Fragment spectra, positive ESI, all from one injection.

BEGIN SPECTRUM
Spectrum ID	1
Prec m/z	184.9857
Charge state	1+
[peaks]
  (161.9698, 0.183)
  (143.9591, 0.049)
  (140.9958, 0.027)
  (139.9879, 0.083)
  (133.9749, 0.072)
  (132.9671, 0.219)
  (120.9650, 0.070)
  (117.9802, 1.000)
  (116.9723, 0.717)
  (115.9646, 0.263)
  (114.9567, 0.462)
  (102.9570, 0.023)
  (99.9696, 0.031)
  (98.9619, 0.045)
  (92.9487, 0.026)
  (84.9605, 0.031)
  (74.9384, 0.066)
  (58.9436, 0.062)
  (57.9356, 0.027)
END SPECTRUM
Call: Likely inorganic or metal-containing ion. Retention time: 327 s.

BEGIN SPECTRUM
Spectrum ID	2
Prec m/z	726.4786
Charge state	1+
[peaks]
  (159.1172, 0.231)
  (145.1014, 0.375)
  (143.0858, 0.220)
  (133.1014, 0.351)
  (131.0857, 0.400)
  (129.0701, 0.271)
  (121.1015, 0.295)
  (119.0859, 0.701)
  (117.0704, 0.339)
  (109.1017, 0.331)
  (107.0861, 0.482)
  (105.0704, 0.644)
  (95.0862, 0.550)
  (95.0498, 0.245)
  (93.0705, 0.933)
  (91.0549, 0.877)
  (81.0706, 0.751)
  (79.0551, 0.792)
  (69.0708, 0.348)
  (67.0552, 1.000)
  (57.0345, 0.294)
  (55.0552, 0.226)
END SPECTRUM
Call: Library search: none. Candidate ion formulas, none certain: C39H68NO11+, score 0.72. Under C39H68NO11+: fragment formulas: 159.1172 C12H15+, 145.1014 C11H13+, 143.0858 C11H11+, 131.0857 C10H11+, 129.0701 C10H9+, 119.0859 C9H11+, 117.0704 C9H9+, 109.1017 C8H13+, 107.0861 C8H11+, 105.0704 C8H9+, 95.0862 C7H11+, 95.0498 C6H7O+, 93.0705 C7H9+, 91.0549 C7H7+, 81.0706 C6H9+, 79.0551 C6H7+, 69.0708 C5H9+, 67.0552 C5H7+, 57.0345 C3H5O+, 55.0552 C4H7+. Retention time: 329 s.

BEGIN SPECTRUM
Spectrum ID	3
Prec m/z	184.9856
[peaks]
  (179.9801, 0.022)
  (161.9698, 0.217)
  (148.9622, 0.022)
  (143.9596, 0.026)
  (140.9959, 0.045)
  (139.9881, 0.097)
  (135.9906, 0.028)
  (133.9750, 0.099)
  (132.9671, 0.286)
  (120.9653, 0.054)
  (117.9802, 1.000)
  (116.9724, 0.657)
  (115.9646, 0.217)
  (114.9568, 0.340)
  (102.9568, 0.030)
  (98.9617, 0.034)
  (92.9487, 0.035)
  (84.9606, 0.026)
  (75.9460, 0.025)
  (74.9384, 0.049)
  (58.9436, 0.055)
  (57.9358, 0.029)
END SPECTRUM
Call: Likely inorganic or metal-containing ion. Retention time: 329 s.

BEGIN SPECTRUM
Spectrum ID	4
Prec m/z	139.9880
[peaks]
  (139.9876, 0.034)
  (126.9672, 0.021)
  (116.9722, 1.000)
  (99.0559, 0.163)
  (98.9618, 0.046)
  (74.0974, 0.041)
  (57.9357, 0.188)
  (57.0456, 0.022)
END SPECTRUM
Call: Likely inorganic or metal-containing ion. This scan alone may not settle the call. Retention time: 330 s.

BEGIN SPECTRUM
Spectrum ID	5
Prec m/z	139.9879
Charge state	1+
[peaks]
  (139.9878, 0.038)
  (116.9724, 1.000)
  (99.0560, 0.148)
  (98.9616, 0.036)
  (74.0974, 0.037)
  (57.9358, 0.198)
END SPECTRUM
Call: Likely inorganic or metal-containing ion. This scan alone may not settle the call. Retention time: 332 s.

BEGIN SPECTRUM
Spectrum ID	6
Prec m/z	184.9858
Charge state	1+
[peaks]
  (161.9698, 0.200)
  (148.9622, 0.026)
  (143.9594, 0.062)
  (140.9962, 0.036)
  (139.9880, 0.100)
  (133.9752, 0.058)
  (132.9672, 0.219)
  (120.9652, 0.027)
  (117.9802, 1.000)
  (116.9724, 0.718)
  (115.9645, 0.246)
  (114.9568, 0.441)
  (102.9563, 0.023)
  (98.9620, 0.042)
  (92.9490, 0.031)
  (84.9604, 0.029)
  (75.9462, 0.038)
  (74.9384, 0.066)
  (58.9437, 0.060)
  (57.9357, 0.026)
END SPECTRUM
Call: Likely inorganic or metal-containing ion. Retention time: 333 s.

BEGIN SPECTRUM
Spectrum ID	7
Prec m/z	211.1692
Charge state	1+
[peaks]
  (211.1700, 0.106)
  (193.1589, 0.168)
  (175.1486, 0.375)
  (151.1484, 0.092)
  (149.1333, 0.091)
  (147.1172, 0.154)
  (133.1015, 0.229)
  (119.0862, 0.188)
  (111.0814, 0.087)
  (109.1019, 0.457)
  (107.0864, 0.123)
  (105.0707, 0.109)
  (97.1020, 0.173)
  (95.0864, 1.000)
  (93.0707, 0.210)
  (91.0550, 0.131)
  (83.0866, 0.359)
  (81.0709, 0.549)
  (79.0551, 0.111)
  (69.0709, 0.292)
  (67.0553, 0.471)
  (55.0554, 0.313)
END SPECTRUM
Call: Likely the lipid FA 13:1;O (C13H24O3, [M+H-H2O]+). Retention time: 334 s.
Fragment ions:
- 55.0554 C4H7+
- 67.0553 C5H7+
- 69.0709 C5H9+
- 79.0551 C6H7+
- 81.0709 C6H9+
- 83.0866 C6H11+
- 91.0550 C7H7+
- 93.0707 C7H9+
- 95.0864 C7H11+
- 97.1020 C7H13+
- 105.0707 C8H9+
- 107.0864 C8H11+
- 109.1019 C8H13+
- 111.0814 C7H11O+
- 147.1172 C11H15+ loss of C2H8O2
- 149.1333 C11H17+ loss of C2H6O2
- 151.1484 C11H19+ loss of C2H4O2
- 175.1486 C13H19+ loss of 2 H2O
- 193.1589 C13H21O+ loss of H2O
- 211.1700 C13H23O2+ (precursor)

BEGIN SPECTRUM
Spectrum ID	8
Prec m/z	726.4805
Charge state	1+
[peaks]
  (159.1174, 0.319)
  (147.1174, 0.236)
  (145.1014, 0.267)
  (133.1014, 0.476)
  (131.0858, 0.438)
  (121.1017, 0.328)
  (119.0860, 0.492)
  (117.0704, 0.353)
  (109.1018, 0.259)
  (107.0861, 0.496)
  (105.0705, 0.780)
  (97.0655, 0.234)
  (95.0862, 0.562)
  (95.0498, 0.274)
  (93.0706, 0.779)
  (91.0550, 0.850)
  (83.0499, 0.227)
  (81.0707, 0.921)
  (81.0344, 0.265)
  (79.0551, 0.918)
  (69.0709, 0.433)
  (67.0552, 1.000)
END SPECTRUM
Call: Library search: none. Candidate ion formulas, none certain: C39H68NO11+, score 0.36. By mass alone: 159.1174 C12H15+, 147.1174 C11H15+, 145.1014 C11H13+, 131.0858 C10H11+, 119.0860 C9H11+, 117.0704 C9H9+, 109.1018 C8H13+, 107.0861 C8H11+, 105.0705 C8H9+, 97.0655 C6H9O+, 95.0862 C7H11+, 95.0498 C6H7O+, 93.0706 C7H9+, 91.0550 C7H7+, 83.0499 C5H7O+, 81.0707 C6H9+, 81.0344 C5H5O+, 79.0551 C6H7+, 69.0709 C5H9+, 67.0552 C5H7+. Possible markers: 91.0550 (benzyl or tropylium). Retention time: 334 s.

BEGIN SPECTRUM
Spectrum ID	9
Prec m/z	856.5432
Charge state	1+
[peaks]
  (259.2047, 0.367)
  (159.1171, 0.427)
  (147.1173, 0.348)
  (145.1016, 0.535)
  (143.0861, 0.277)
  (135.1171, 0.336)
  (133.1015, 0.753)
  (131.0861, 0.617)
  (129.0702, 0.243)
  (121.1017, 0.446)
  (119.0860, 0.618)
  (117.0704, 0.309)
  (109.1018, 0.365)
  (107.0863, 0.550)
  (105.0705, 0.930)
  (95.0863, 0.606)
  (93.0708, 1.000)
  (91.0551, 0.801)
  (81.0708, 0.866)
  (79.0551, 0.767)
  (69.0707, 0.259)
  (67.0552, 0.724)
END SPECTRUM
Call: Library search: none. No confident formula. By mass alone: 159.1171 C12H15+, 147.1173 C11H15+, 145.1016 C11H13+, 143.0861 C11H11+, 135.1171 C10H15+, 131.0861 C10H11+, 129.0702 C10H9+, 119.0860 C9H11+, 117.0704 C9H9+, 109.1018 C8H13+, 107.0863 C8H11+, 105.0705 C8H9+, 95.0863 C7H11+, 93.0708 C7H9+, 91.0551 C7H7+, 81.0708 C6H9+, 79.0551 C6H7+, 69.0707 C5H9+, 67.0552 C5H7+. Possible markers: 91.0551 (benzyl or tropylium). Retention time: 334 s.

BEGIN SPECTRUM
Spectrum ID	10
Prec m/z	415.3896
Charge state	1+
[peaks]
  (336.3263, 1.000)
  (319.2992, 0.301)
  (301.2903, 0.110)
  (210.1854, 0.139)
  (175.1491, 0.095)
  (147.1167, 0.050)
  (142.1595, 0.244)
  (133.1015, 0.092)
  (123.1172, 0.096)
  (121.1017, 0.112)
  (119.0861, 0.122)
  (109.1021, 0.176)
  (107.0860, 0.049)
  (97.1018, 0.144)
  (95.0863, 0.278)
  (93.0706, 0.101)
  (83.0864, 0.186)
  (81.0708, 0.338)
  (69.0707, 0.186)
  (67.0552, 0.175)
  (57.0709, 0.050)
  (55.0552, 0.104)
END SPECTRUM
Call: Ion formula probably C24H51N2O3+. This ion alone may not settle the call. Retention time: 334 s.
Fragment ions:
- 55.0552 C4H7+
- 57.0709 C4H9+
- 67.0552 C5H7+
- 69.0707 C5H9+
- 81.0708 C6H9+
- 83.0864 C6H11+
- 93.0706 C7H9+
- 95.0863 C7H11+
- 97.1018 C7H13+
- 107.0860 C8H11+
- 109.1021 C8H13+
- 119.0861 C9H11+
- 123.1172 C9H15+
- 142.1595 C9H20N+
- 147.1167 C11H15+
- 175.1491 C13H19+
- 210.1854 C13H24NO+
- 301.2903 C22H37+
- 319.2992 C22H39O+ loss of C2H12N2O2
- 336.3263 C22H42NO+ loss of C2H9NO2

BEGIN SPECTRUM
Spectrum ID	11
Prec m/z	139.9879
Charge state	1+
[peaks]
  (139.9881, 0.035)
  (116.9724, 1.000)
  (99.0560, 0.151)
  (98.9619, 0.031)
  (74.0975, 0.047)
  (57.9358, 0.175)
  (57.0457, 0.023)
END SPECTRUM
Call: Likely inorganic or metal-containing ion. This scan alone may not settle the call. Retention time: 335 s.

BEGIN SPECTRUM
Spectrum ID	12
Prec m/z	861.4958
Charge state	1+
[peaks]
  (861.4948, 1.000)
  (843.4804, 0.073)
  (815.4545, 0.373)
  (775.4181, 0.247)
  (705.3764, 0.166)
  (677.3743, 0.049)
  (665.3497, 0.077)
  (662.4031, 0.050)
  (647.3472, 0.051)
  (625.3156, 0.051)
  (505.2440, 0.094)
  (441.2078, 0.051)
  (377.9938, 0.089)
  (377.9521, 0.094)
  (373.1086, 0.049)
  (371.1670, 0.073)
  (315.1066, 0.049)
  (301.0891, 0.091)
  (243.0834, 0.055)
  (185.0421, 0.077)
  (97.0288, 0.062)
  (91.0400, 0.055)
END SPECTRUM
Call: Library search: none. No confident formula. Precursor loses C2H6O to 815.4545. By mass alone: 97.0288 C5H5O2+, 91.0400 C3H7O3+. Retention time: 335 s.

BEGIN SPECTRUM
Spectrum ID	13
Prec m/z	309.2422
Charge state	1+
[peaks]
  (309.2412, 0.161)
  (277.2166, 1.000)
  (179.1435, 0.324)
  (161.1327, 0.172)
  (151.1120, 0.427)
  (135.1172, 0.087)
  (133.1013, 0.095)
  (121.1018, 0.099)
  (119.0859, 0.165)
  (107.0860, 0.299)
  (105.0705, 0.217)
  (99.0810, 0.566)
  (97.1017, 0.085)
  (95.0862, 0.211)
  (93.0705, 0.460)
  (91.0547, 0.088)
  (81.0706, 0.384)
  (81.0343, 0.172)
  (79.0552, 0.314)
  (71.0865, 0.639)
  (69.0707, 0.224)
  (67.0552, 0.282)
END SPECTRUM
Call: Tentatively the lipid FA 18:3;O methyl ester (C19H32O3, [M+H]+). Retention time: 336 s.
Fragment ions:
- 67.0552 C5H7+
- 69.0707 C5H9+
- 71.0865 C5H11+
- 79.0552 C6H7+
- 81.0343 C5H5O+
- 81.0706 C6H9+
- 91.0547 C7H7+
- 93.0705 C7H9+
- 95.0862 C7H11+
- 97.1017 C7H13+
- 99.0810 C6H11O+
- 105.0705 C8H9+
- 107.0860 C8H11+
- 119.0859 C9H11+
- 135.1172 C10H15+
- 151.1120 C10H15O+
- 161.1327 C12H17+
- 179.1435 C12H19O+
- 277.2166 C18H29O2+ loss of CH4O
- 309.2412 C19H33O3+ (precursor)

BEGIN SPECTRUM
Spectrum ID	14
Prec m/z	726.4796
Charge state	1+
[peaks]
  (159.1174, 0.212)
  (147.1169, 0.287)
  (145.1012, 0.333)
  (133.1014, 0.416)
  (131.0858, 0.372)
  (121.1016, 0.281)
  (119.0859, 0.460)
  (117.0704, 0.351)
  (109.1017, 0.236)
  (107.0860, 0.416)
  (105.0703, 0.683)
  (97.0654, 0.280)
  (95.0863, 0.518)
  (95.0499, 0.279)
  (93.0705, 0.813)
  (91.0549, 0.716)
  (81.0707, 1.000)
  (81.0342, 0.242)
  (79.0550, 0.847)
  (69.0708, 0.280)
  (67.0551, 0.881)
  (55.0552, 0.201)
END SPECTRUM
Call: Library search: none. Candidate ion formulas, none certain: C39H68NO11+, score 0.73. Under C39H68NO11+: assigned ions: 159.1174 C12H15+, 147.1169 C11H15+, 145.1012 C11H13+, 131.0858 C10H11+, 119.0859 C9H11+, 117.0704 C9H9+, 109.1017 C8H13+, 107.0860 C8H11+, 105.0703 C8H9+, 97.0654 C6H9O+, 95.0863 C7H11+, 95.0499 C6H7O+, 93.0705 C7H9+, 91.0549 C7H7+, 81.0707 C6H9+, 81.0342 C5H5O+, 79.0550 C6H7+, 69.0708 C5H9+, 67.0551 C5H7+, 55.0552 C4H7+. Retention time: 336 s.

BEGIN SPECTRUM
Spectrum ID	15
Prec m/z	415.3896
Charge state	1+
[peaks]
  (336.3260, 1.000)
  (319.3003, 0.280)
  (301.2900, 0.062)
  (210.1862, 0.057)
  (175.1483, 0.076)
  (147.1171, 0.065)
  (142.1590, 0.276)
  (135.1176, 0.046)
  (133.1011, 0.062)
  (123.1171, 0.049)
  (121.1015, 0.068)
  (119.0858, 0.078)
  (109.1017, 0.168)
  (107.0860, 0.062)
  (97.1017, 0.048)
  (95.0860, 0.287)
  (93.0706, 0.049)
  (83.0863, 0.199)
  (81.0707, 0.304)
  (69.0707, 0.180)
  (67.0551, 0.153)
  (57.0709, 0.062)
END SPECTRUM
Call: Ion formula probably C24H51N2O3+. This ion alone may not settle the call. Retention time: 337 s.
Fragment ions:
- 57.0709 C4H9+
- 67.0551 C5H7+
- 69.0707 C5H9+
- 81.0707 C6H9+
- 83.0863 C6H11+
- 93.0706 C7H9+
- 95.0860 C7H11+
- 97.1017 C7H13+
- 107.0860 C8H11+
- 109.1017 C8H13+
- 119.0858 C9H11+
- 123.1171 C9H15+
- 135.1176 C10H15+
- 142.1590 C9H20N+
- 147.1171 C11H15+
- 175.1483 C13H19+
- 210.1862 C13H24NO+
- 301.2900 C22H37+
- 319.3003 C22H39O+ loss of C2H12N2O2
- 336.3260 C22H42NO+ loss of C2H9NO2

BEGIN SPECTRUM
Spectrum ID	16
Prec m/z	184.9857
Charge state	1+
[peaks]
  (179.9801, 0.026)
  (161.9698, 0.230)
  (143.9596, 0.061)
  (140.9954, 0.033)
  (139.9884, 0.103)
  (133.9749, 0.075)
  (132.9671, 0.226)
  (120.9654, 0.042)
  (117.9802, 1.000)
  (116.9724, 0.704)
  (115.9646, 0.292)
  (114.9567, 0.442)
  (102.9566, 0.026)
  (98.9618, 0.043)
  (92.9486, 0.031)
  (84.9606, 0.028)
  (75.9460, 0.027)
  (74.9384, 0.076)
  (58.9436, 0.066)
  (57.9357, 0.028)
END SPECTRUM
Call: Likely inorganic or metal-containing ion. Retention time: 337 s.

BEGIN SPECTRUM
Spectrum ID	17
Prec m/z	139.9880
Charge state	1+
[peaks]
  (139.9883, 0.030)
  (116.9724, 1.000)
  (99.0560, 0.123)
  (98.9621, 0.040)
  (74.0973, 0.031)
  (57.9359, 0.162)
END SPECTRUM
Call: Likely inorganic or metal-containing ion. This scan alone may not settle the call. Retention time: 338 s.

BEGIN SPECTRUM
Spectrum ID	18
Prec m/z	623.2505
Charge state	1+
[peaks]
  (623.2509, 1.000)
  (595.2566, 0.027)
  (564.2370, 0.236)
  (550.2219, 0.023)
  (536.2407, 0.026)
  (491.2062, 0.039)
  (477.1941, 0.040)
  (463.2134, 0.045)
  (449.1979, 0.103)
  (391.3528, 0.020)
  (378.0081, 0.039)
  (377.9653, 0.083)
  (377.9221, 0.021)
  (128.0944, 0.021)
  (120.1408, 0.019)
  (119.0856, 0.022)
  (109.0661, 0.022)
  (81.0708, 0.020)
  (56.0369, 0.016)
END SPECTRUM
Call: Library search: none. No confident formula. Precursor loses CO to 595.2566, C6H10O4 to 477.1941. By mass alone: 119.0856 C9H11+, 109.0661 C7H9O+, 81.0708 C6H9+. Retention time: 338 s.

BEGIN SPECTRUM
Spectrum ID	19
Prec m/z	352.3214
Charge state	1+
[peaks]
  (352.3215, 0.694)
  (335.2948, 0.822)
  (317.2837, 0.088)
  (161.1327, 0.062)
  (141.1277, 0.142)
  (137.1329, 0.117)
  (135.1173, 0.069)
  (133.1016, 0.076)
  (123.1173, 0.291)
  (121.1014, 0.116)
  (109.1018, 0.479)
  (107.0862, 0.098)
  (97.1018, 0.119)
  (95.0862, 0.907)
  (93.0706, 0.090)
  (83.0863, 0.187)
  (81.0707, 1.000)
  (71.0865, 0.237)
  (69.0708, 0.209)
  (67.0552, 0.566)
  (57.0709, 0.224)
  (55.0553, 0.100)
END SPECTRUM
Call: Tentatively the lipid FA 22:3 (C22H38O2, [M+NH4]+). Retention time: 338 s.
Fragment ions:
- 55.0553 C4H7+
- 57.0709 C4H9+
- 67.0552 C5H7+
- 69.0708 C5H9+
- 71.0865 C5H11+
- 81.0707 C6H9+
- 83.0863 C6H11+
- 93.0706 C7H9+
- 95.0862 C7H11+
- 97.1018 C7H13+
- 107.0862 C8H11+
- 109.1018 C8H13+
- 123.1173 C9H15+
- 135.1173 C10H15+
- 137.1329 C10H17+
- 141.1277 C9H17O+
- 161.1327 C12H17+
- 317.2837 C22H37O+ loss of H2O + NH3
- 335.2948 C22H39O2+ loss of NH3
- 352.3215 C22H42NO2+ (precursor)

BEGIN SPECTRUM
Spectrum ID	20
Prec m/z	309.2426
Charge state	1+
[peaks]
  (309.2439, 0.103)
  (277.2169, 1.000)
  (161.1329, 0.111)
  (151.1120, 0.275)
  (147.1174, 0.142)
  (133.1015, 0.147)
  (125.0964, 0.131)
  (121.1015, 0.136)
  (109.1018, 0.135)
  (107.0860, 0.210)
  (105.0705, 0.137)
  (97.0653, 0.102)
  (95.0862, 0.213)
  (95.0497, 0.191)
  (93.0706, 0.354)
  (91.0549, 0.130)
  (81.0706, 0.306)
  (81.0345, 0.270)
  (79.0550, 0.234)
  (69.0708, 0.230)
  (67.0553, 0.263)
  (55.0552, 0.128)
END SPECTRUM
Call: Likely the lipid FA 18:3;O methyl ester (C19H32O3, [M+H]+). Retention time: 339 s.
Fragment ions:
- 55.0552 C4H7+
- 67.0553 C5H7+
- 69.0708 C5H9+
- 79.0550 C6H7+
- 81.0345 C5H5O+
- 81.0706 C6H9+
- 91.0549 C7H7+
- 93.0706 C7H9+
- 95.0497 C6H7O+
- 95.0862 C7H11+
- 97.0653 C6H9O+
- 105.0705 C8H9+
- 107.0860 C8H11+
- 109.1018 C8H13+
- 125.0964 C8H13O+
- 147.1174 C11H15+
- 151.1120 C10H15O+
- 161.1329 C12H17+
- 277.2169 C18H29O2+ loss of CH4O
- 309.2439 C19H33O3+ (precursor)

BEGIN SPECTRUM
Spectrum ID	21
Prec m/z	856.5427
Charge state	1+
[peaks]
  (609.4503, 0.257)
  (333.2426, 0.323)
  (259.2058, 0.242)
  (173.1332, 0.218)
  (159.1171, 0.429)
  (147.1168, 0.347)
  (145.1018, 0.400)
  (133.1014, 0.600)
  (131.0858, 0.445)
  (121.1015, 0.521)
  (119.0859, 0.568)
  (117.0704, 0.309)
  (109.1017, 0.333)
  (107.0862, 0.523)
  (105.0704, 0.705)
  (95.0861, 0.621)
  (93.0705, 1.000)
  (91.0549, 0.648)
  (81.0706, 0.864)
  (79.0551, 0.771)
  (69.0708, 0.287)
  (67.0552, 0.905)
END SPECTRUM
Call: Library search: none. No confident formula. By mass alone: 173.1332 C13H17+, 159.1171 C12H15+, 147.1168 C11H15+, 145.1018 C11H13+, 131.0858 C10H11+, 119.0859 C9H11+, 117.0704 C9H9+, 109.1017 C8H13+, 107.0862 C8H11+, 105.0704 C8H9+, 95.0861 C7H11+, 93.0705 C7H9+, 91.0549 C7H7+, 81.0706 C6H9+, 79.0551 C6H7+, 69.0708 C5H9+, 67.0552 C5H7+. Possible markers: 91.0549 (benzyl or tropylium). Retention time: 340 s.

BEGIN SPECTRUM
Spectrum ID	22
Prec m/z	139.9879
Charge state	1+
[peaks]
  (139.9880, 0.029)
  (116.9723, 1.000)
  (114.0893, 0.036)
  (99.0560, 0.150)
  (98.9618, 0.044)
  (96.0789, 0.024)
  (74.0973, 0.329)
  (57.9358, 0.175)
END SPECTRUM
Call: Likely inorganic or metal-containing ion. This scan alone may not settle the call. Retention time: 340 s.

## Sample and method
Sample origin: Jatropha mahafalensis
Acquired on: Q Exactive
Preparation in this study: Leaves extracted with 100% ethyl acetate, C18 solid phase extraction, reverse phase C18 LC-MS on Q Exactive, positive electrospray ionization.
This injection: extract: ethyl acetate (100%); method: Q Exactive, reverse phase C18, ESI positive; material: leaves
Title: sdiv ecometabolomics toydataset
